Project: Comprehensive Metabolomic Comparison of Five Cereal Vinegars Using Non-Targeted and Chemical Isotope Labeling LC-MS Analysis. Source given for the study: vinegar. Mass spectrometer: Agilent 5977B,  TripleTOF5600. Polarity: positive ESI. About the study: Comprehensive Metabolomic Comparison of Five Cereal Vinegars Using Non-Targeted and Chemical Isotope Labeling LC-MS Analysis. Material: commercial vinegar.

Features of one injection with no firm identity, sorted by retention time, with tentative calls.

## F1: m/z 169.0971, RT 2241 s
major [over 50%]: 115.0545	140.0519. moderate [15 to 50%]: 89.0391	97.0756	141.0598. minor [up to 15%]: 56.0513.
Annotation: Ion formula probably C8H13N2O2+.

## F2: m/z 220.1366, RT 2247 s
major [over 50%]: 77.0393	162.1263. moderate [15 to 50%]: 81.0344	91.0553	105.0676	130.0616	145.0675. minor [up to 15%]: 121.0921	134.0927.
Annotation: Unknown.

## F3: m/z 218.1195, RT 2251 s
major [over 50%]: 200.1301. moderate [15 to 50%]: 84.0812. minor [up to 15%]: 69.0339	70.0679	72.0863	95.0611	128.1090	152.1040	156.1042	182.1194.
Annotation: By mass alone: 84.0812 C5H10N+.

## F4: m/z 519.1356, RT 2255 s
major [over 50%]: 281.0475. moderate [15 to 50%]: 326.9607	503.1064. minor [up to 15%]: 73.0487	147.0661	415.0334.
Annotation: Likely siloxane background ion. Confidence 0.95.

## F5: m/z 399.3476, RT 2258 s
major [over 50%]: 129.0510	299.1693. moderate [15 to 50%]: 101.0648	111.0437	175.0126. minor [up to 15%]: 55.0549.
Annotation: Ion C24H47O4+, likely [M+H]+ of C24H46O4; structure open.

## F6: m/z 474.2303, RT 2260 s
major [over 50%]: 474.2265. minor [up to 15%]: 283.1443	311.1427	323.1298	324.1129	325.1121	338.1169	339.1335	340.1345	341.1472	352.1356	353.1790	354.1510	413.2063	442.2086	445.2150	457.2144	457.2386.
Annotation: Candidate ion formulas, none certain: C26H34ClFN3O2+ (80% of fragment height).

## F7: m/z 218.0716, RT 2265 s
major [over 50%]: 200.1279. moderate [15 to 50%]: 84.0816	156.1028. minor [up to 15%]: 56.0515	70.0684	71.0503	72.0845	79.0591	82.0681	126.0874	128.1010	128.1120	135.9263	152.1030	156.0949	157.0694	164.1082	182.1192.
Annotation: By mass alone: 156.1028 C8H14NO2+, 84.0816 C5H10N+.

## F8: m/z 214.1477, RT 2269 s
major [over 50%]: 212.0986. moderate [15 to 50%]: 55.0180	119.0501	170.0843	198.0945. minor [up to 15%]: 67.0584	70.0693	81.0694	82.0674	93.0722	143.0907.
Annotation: Unassigned.

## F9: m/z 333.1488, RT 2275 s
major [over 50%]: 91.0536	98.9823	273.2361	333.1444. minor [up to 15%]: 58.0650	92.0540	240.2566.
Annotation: By mass alone: 91.0536 C7H7+, 58.0650 C3H8N+.

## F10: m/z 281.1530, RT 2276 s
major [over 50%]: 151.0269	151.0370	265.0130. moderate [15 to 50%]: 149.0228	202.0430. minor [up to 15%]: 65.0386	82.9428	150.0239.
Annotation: Ion formula probably C19H21O2+. The call may need more than this one scan. Some main peaks are unassigned, so the spectrum may be mixed.

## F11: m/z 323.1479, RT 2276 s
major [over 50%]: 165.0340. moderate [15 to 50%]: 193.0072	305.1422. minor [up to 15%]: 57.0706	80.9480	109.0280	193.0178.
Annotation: Ion formula probably C17H23O6+. A better scan would help confirm this. Confidence 0.68.
Structure candidates for C17H22O6 [M+H]+, most likely first: 4-(2-ethylhexoxycarbonyl)benzene-1,3-dicarboxylic acid, CCCCC(CC)COC(=O)c1ccc(C(=O)O)cc1C(=O)O (10%) | 4-octoxycarbonylphthalic acid, CCCCCCCCOC(=O)c1ccc(C(=O)O)c(C(=O)O)c1 (3%) | 6-octoxycarbonyl-1,3-benzodioxole-5-carboxylic acid, CCCCCCCCOC(=O)c1cc2c(cc1C(=O)O)OCO2 (3%) | something else (84%)
Peak assignments: 57.0706 = C4H9+ | 109.0280 = C6H5O2+

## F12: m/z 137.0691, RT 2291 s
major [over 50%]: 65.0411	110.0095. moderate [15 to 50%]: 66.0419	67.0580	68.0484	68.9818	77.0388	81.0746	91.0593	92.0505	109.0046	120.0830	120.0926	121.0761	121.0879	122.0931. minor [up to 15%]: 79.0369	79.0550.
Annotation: By mass alone: 121.0761 C7H9N2+.

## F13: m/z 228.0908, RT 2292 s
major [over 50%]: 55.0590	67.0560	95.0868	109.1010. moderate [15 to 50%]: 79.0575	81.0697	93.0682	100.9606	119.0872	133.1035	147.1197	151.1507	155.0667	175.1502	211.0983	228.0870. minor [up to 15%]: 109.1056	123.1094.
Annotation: By mass alone: 109.1010 C8H13+, 81.0697 C6H9+.

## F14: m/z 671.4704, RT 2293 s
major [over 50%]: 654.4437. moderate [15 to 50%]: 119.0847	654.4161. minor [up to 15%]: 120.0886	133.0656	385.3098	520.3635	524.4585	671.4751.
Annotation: Ion formula probably C40H64NO7+. What was isolated is the M+1 isotope of that ion.

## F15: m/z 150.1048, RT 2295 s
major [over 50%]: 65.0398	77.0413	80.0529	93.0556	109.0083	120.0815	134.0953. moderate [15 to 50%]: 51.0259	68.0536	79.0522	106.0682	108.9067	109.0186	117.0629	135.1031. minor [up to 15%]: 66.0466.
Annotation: By mass alone: 120.0815 C8H10N+.

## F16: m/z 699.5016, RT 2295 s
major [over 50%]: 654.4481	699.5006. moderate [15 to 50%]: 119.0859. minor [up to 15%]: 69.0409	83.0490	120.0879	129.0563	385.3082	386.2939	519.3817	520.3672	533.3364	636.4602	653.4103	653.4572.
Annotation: Neutral losses: C2H7N to 654.4481. By mass alone: 119.0859 C9H11+.

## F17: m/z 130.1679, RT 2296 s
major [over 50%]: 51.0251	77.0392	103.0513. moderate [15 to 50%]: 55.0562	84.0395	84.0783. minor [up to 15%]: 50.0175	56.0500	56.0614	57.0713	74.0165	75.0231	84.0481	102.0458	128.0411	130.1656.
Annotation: Unassigned.

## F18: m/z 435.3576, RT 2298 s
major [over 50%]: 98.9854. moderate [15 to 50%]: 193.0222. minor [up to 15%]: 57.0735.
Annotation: Tentatively Tris(2-ethylhexyl)phosphate, CCCCC(CC)COP(=O)(OCC(CC)CCCC)OCC(CC)CCCC (C24H51O4P, [M+H]+).

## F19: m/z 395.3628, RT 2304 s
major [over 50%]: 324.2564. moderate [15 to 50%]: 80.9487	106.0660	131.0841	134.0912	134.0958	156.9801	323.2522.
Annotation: By mass alone: 134.0958 C9H12N+, 106.0660 C7H8N+.

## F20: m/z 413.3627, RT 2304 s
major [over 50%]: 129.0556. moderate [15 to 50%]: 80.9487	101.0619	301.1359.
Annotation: Ion C25H49O4+, likely [M+H]+ of C25H48O4; structure open. Likely class: Fatty Acyls. Confidence 0.71.
Structure candidates for C25H48O4 [M+H]+, most likely first: 6-(2-methyloctadecan-9-yloxy)-6-oxohexanoic acid, CCCCCCCCCC(CCCCCCC(C)C)OC(=O)CCCCC(=O)O (28%) | 6-(2,16-dimethylheptadecan-9-yloxy)-6-oxohexanoic acid, CC(C)CCCCCCC(CCCCCCC(C)C)OC(=O)CCCCC(=O)O (5%) | 6-nonadecan-9-yloxy-6-oxohexanoic acid, CCCCCCCCCCC(CCCCCCCC)OC(=O)CCCCC(=O)O (4%) | something else (63%)
Peak assignments: 129.0556 = C6H9O3+

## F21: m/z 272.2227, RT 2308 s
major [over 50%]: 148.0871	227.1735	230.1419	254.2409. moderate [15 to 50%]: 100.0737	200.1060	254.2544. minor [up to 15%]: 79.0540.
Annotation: Unassigned.

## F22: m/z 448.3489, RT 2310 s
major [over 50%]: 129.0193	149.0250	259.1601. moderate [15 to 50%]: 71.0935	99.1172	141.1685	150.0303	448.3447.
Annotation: By mass alone: 129.0193 C5H5O4+, 99.1172 C7H15+.

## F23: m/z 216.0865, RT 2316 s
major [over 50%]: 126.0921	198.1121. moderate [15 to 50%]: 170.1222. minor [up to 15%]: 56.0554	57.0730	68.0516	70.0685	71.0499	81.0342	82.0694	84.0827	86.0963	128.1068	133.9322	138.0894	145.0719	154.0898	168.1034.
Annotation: By mass alone: 126.0921 C7H12NO+, 86.0963 C5H12N+, 81.0342 C5H5O+, 71.0499 C4H7O+.

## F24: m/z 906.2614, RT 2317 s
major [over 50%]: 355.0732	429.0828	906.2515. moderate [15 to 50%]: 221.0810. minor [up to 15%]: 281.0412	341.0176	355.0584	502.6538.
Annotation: Likely siloxane background ion. Confidence 0.95.

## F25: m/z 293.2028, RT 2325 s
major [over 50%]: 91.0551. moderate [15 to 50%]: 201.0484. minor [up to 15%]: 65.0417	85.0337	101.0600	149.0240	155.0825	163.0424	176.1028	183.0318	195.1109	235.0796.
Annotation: By mass alone: 91.0551 C7H7+.
